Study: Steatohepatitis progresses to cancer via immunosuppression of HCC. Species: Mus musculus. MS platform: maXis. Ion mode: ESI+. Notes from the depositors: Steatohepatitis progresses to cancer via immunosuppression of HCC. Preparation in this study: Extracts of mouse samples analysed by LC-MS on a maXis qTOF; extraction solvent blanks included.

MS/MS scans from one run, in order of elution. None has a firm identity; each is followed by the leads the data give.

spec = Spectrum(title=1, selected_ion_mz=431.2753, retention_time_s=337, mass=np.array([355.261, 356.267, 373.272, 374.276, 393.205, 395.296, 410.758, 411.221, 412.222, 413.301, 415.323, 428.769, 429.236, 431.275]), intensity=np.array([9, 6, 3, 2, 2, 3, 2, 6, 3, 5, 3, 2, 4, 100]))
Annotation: Best ion formula, uncertain: C24H40NaO5+. A better scan would help confirm this.

spec = Spectrum(title=2, selected_ion_mz=583.2565, retention_time_s=340, mass=np.array([227.117, 238.110, 251.114, 271.138, 279.111, 297.122, 298.128, 299.137, 435.181, 449.198, 510.236, 581.292, 581.355, 583.258]), intensity=np.array([3, 3, 3, 3, 3, 53, 11, 5, 3, 4, 3, 3, 3, 100]), label=["C14H15N2O+", "", "C11H15N4O3+", "C11H19N4O4+", "C17H15N2O2+", "C17H17N2O3+", "", "", "", "", "C31H32N3O4+ (C2H3NO2 lost)", "", "", "precursor"])
Annotation: Best ion formula, uncertain: C33H35N4O6+.

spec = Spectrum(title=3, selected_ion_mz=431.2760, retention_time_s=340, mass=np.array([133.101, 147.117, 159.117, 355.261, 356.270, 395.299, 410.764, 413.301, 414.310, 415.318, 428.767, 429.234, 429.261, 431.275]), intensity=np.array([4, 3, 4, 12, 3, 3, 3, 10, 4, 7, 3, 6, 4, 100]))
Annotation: Best ion formula, uncertain: C24H40NaO5+. A better scan would help confirm this.

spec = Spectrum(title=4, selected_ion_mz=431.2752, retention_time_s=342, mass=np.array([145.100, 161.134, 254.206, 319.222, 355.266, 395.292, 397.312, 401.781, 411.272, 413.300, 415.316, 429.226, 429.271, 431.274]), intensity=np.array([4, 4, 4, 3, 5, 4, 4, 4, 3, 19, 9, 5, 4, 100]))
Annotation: Best ion formula, uncertain: C24H40NaO5+. A better scan would help confirm this.

spec = Spectrum(title=5, selected_ion_mz=482.3297, retention_time_s=349, mass=np.array([75.028, 92.054, 159.117, 199.149, 209.131, 227.142, 319.240, 337.251, 428.298, 429.300, 446.307, 447.311, 464.318, 482.330]), intensity=np.array([15, 10, 9, 9, 15, 10, 13, 29, 100, 26, 52, 19, 29, 48]), label=["", "", "C12H15+", "C15H19+", "C16H17+", "C16H19O+", "C24H31+", "C24H33O+", "C27H42NOS+ (3 H2O lost)", "", "C27H44NO2S+ (2 H2O lost)", "", "C27H46NO3S+ (H2O lost)", "precursor"])
Annotation: [M+H]+ of C27H47NO4S; a weak lead is CSCCNC(=O)CCC(C)C1CCC2C3C(O)CC4CC(O)CCC4(C)C3CC(O)C12C or something close to it. Class: Steroids and steroid derivatives.
Possible structures for C27H47NO4S [M+H]+ (probability): 0.41 CSCCNC(=O)CCC(C)C1CCC2C3C(O)CC4CC(O)CCC4(C)C3CC(O)C12C; 0.12 CSCCNC(=O)CCC(C)C1CCC2C3C(O)C(O)C4CC(O)CCC4(C)C3CCC12C; 0.47 not listed

spec = Spectrum(title=6, selected_ion_mz=391.2834, retention_time_s=349, mass=np.array([93.071, 161.131, 199.149, 261.186, 327.264, 335.237, 337.250, 353.253, 355.263, 356.266, 373.271, 374.279, 389.265, 391.281]), intensity=np.array([14, 29, 16, 16, 56, 14, 19, 34, 81, 20, 94, 15, 100, 42]), label=["C7H9+", "C12H17+", "C15H19+", "C17H25O2+", "C23H35O+ (CH2O2 + H2O lost)", "", "C24H33O+ (3 H2O lost)", "", "C24H35O2+ (2 H2O lost)", "", "C24H37O3+ (H2O lost)", "", "", "precursor"])
Annotation: The ion is C24H39O4+. Class: Steroids and steroid derivatives.

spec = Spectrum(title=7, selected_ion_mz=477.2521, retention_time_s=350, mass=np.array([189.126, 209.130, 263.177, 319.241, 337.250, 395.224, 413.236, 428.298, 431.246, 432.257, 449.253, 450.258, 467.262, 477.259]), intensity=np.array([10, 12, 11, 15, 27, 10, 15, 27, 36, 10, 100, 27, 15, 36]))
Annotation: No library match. Ranked ion formulas (unconfirmed): C25H38N2O5P+ 0.11. Precursor loses CH2O2 to 431.246, CH2O2 + H2O to 413.236.

spec = Spectrum(title=8, selected_ion_mz=482.3294, retention_time_s=351, mass=np.array([75.028, 199.147, 209.133, 227.142, 227.179, 319.241, 337.250, 338.252, 428.297, 429.300, 446.309, 447.310, 464.319, 482.328]), intensity=np.array([18, 10, 9, 12, 10, 19, 34, 8, 100, 21, 42, 10, 26, 55]), label=["", "C15H19+", "", "C16H19O+", "C17H23+", "C24H31+", "C24H33O+", "", "C27H42NOS+ (3 H2O lost)", "", "C27H44NO2S+ (2 H2O lost)", "", "C27H46NO3S+ (H2O lost)", "precursor"])
Annotation: [M+H]+ of C27H47NO4S; a weak lead is CSCCNC(=O)CCC(C)C1CCC2C3C(O)CC4CC(O)CCC4(C)C3CC(O)C12C or something close to it. Class: Steroids and steroid derivatives.
Possible structures for C27H47NO4S [M+H]+ (probability): 0.41 CSCCNC(=O)CCC(C)C1CCC2C3C(O)CC4CC(O)CCC4(C)C3CC(O)C12C; 0.12 CSCCNC(=O)CCC(C)C1CCC2C3C(O)C(O)C4CC(O)CCC4(C)C3CCC12C; 0.47 not listed

spec = Spectrum(title=9, selected_ion_mz=132.1021, retention_time_s=351, mass=np.array([86.097, 87.104, 113.964, 116.997, 121.966, 126.996, 132.101]), intensity=np.array([90, 5, 4, 8, 4, 6, 100]), label=["C5H12N+ (CH2O2 lost)", "", "", "", "", "", "precursor"])
Annotation: [M+H]+ of C6H13NO2; a weak lead is Leucine, CC(C)CC(N)C(=O)O or something close to it. Class: Carboxylic acids and derivatives.
Possible structures for C6H13NO2 [M+H]+ (probability): 0.62 Leucine, CC(C)CC(N)C(=O)O; 0.06 Isoleucine, CCC(C)C(N)C(=O)O; 0.32 not listed

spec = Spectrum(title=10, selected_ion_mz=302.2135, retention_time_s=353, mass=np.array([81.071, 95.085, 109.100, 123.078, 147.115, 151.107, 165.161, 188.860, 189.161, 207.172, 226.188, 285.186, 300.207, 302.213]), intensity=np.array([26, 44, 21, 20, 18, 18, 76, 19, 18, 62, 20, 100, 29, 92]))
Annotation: Best ion formula, uncertain: C19H28NO2+. A better scan would help confirm this.

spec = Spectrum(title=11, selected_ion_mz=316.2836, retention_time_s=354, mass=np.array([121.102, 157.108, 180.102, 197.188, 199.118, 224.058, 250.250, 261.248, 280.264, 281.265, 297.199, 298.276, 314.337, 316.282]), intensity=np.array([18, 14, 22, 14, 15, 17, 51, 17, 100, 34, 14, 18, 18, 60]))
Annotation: Best ion formula, uncertain: C18H38NO3+.

spec = Spectrum(title=12, selected_ion_mz=132.1017, retention_time_s=356, mass=np.array([86.098, 87.101, 113.962, 132.101]), intensity=np.array([100, 4, 4, 96]), label=["C5H12N+ (CH2O2 lost)", "", "", "precursor"])
Annotation: [M+H]+ of C6H13NO2; a weak lead is Leucine, CC(C)CC(N)C(=O)O or something close to it. Class: Carboxylic acids and derivatives.
Possible structures for C6H13NO2 [M+H]+ (probability): 0.61 Leucine, CC(C)CC(N)C(=O)O; 0.07 Isoleucine, CCC(C)C(N)C(=O)O; 0.32 not listed

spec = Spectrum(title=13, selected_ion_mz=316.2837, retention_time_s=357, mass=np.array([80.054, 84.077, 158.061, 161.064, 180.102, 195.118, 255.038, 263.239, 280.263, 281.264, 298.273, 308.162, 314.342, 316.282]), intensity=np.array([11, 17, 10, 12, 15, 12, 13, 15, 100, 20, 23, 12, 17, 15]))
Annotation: Best ion formula, uncertain: C18H38NO3+.

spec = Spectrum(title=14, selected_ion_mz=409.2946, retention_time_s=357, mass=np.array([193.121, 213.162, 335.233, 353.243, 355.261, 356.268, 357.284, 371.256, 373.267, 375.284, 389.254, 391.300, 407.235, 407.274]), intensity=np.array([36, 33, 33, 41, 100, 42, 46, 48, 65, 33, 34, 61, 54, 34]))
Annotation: Best ion formula, uncertain: C24H41O5+. Much of the strong signal is not assigned to this ion.

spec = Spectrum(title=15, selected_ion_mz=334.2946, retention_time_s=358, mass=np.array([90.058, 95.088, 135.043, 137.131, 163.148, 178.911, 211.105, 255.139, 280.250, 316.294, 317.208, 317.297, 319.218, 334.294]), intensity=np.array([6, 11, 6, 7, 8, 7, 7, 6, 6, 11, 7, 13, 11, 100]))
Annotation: Best ion formula, uncertain: C18H40NO4+. A better scan would help confirm this.

spec = Spectrum(title=16, selected_ion_mz=272.2584, retention_time_s=359, mass=np.array([224.239, 225.237, 236.235, 254.247, 255.250, 272.257]), intensity=np.array([13, 3, 3, 100, 18, 8]), label=["", "", "", "C16H32NO+ (H2O lost)", "", "precursor"])
Annotation: The ion is C16H34NO2+. A better scan would help confirm this.

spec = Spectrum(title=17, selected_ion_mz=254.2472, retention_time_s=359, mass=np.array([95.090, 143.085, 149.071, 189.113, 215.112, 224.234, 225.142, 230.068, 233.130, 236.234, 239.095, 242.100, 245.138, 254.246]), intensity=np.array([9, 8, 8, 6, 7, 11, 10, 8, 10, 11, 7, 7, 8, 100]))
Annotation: Best ion formula, uncertain: C16H32NO+. A better scan would help confirm this.

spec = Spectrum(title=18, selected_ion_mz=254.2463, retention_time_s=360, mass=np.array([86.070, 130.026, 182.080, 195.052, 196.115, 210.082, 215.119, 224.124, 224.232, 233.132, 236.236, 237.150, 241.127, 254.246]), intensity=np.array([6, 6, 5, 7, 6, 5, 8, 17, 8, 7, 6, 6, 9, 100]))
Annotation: Best ion formula, uncertain: C16H32NO+. A better scan would help confirm this.

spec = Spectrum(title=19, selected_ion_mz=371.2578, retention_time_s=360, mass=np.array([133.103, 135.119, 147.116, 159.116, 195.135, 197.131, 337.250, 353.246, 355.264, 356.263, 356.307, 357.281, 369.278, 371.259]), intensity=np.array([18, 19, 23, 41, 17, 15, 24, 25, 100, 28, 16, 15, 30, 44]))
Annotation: Best ion formula, uncertain: C24H35O3+.

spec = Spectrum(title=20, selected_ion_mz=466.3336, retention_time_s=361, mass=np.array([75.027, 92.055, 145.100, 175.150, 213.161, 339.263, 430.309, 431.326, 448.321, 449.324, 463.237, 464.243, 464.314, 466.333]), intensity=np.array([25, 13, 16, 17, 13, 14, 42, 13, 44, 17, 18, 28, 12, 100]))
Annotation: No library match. Formula: undetermined. Precursor loses H2O to 448.321, 2 H2O to 430.309.

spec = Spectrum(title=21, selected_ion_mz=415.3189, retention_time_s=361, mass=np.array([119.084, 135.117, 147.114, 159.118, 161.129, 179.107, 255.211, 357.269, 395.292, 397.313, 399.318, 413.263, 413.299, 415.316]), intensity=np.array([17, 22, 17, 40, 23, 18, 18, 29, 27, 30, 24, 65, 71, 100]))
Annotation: Best ion formula, uncertain: C27H43O3+. Much of the strong signal is not assigned to this ion.

spec = Spectrum(title=22, selected_ion_mz=272.2572, retention_time_s=362, mass=np.array([95.085, 219.216, 224.234, 236.232, 254.246, 255.249, 272.256]), intensity=np.array([4, 3, 6, 5, 100, 15, 11]), label=["C7H11+", "", "", "", "C16H32NO+ (H2O lost)", "", "precursor"])
Annotation: C16H34NO2+; most likely C16H33NO2 as [M+H]+. No structure assigned. A better scan would help confirm this.

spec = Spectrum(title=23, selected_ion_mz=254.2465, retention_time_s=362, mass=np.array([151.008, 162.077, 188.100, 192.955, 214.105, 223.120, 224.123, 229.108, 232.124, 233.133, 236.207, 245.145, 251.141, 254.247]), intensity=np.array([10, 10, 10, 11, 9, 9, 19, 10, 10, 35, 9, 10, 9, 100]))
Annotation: Best ion formula, uncertain: C16H32NO+. A better scan would help confirm this. Much of the strong signal is not assigned to this ion.

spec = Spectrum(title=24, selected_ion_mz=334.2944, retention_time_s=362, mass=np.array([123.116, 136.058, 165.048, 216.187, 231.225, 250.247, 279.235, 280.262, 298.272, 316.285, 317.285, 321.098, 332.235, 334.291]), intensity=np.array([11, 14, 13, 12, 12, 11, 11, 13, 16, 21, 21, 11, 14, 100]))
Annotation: Best ion formula, uncertain: C18H40NO4+. A better scan would help confirm this.

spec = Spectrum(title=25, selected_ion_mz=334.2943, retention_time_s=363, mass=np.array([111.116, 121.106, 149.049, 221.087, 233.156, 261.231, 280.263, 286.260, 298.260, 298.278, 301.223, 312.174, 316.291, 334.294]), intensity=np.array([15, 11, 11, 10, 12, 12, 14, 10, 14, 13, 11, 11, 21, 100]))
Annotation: Best ion formula, uncertain: C18H40NO4+. A better scan would help confirm this.

spec = Spectrum(title=26, selected_ion_mz=466.3360, retention_time_s=363, mass=np.array([75.028, 159.116, 175.150, 339.273, 372.188, 415.307, 418.329, 428.314, 430.313, 431.316, 446.308, 448.322, 464.333, 466.331]), intensity=np.array([34, 23, 29, 40, 24, 27, 30, 75, 100, 34, 21, 67, 35, 51]), label=["C3H7S+", "C12H15+", "C10H23S+", "C21H39OS+", "", "", "C26H44NO3+ (CH4S lost)", "C24H46NO3S+ (C3H2 lost)", "C27H44NOS+ (2 H2O lost)", "", "", "C27H46NO2S+ (H2O lost)", "", "precursor"])
Annotation: Best ion formula, uncertain: C27H48NO3S+. The call may need more than this one scan.
Possible structures for C27H47NO3S [M+H]+ (probability): 0.11 CSCCNC(=O)CCC(C)C1CCC2C3C(O)CC4CC(O)CCC4(C)C3CCC12C; 0.04 CSCCNC(=O)CCC(C)C1CCC2C3CCC4CC(O)CCC4(C)C3CC(O)C12C; 0.03 CSCCNC(=O)CCC(C)C1CCC2C3CC(O)C4CC(O)CCC4(C)C3CCC12C (in silico); 0.82 not listed

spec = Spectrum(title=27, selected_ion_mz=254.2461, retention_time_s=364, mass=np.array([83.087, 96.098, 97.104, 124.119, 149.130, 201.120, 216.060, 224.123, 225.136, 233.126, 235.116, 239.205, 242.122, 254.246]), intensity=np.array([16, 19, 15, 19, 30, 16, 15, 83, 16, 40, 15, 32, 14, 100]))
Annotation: Best ion formula, uncertain: C16H32NO+. A better scan would help confirm this. Much of the strong signal is not assigned to this ion.

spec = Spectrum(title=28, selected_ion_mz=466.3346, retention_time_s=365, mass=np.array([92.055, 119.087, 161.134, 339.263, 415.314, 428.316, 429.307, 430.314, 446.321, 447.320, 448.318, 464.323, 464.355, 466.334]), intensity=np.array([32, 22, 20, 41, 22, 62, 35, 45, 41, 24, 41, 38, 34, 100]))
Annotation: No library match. Formula: undetermined. Precursor loses 2 H2O to 430.314.

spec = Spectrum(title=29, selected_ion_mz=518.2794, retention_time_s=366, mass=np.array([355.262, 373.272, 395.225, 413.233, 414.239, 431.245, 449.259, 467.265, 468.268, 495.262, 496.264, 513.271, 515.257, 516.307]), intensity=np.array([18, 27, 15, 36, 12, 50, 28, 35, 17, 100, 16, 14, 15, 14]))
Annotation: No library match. Formula: undetermined.
